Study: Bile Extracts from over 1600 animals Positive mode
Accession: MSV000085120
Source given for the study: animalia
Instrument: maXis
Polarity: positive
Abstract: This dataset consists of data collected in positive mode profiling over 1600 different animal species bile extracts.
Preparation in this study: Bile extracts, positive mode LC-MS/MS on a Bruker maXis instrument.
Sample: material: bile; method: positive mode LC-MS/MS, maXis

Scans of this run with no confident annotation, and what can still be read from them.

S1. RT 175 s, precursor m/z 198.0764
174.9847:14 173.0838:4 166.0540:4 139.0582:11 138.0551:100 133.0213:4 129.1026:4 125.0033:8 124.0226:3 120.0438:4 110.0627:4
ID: Tentative formulas, best first: C9H12NO4+ 0.19. Mass differences fit C2H4O2 to 138.0551.

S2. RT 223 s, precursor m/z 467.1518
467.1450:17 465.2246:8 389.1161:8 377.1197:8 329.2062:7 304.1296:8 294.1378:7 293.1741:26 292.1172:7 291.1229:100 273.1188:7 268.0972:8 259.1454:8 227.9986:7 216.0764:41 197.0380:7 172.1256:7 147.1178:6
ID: Mass differences fit C6H8O6 to 291.1229. By mass alone: 147.1178 C11H15+.

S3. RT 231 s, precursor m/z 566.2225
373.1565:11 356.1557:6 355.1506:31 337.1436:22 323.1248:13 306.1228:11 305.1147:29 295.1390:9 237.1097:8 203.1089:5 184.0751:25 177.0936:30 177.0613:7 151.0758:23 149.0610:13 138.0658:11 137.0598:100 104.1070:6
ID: Best ion formula, uncertain: C27H36NO12+.
Annotated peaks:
- 355.1506: C21H23O5+
- 337.1436: C21H21O4+
- 323.1248: C20H19O4+
- 305.1147: C20H17O3+
- 295.1390: C12H23O8+
- 151.0758: C9H11O2+
- 149.0610: C9H9O2+
- 137.0598: C8H9O2+

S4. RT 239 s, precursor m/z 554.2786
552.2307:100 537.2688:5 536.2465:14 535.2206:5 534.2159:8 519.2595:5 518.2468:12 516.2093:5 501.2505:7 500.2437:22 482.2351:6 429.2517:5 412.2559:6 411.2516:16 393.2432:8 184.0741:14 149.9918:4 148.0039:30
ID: Likely formula C26H45NO8S ([M+Na]+, ion C26H45NNaO8S+).

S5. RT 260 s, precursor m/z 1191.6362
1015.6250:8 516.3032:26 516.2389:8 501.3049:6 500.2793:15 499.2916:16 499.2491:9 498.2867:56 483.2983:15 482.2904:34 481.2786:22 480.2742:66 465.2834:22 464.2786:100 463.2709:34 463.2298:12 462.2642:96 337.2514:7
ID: Best ion formula, uncertain: C60H96NaO22+. Another ion of the same compound would help confirm this.
Annotated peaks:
- 463.2709: C26H39O7+

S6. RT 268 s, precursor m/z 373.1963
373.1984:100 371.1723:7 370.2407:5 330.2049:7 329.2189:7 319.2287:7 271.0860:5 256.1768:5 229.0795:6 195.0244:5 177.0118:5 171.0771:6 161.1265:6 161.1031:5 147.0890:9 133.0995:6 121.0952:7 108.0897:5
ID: Composition C20H30NaO5+; not identified further. A better scan would help confirm this.

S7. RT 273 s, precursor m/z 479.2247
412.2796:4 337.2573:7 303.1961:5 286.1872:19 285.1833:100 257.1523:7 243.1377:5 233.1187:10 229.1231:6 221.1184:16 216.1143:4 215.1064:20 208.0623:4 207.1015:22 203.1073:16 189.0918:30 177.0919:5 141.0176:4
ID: Best ion formula, uncertain: C25H35O9+.
Structure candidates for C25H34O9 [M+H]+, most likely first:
- 20% 4-methoxy-17beta-estradiol 3-O-(beta-glucuronate), COc1c(OC2OC(C(=O)O)C(O)C(O)C2O)ccc2c1CCC1C2CCC2(C)C(O)CCC12
- 9% 2-methoxy-17beta-estradiol 3-O-(beta-glucuronate), COc1cc2c(cc1OC1OC(C(=O)O)C(O)C(O)C1O)CCC1C2CCC2(C)C(O)CCC12
- 71% not listed
Annotated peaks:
- 303.1961: C19H27O3+ loss of C6H8O6
- 285.1833: C19H25O2+ loss of C6H10O7
- 257.1523: C17H21O2+
- 243.1377: C16H19O2+
- 233.1187: C14H17O3+
- 229.1231: C15H17O2+
- 221.1184: C13H17O3+
- 215.1064: C14H15O2+
- 207.1015: C12H15O3+
- 203.1073: C13H15O2+
- 189.0918: C12H13O2+
- 177.0919: C11H13O2+
- 141.0176: C6H5O4+

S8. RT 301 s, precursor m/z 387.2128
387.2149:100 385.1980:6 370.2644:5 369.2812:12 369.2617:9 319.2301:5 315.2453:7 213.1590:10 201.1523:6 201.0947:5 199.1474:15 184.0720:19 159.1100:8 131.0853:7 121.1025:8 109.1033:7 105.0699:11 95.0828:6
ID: By mass alone: 131.0853 C10H11+, 121.1025 C9H13+, 105.0699 C8H9+.
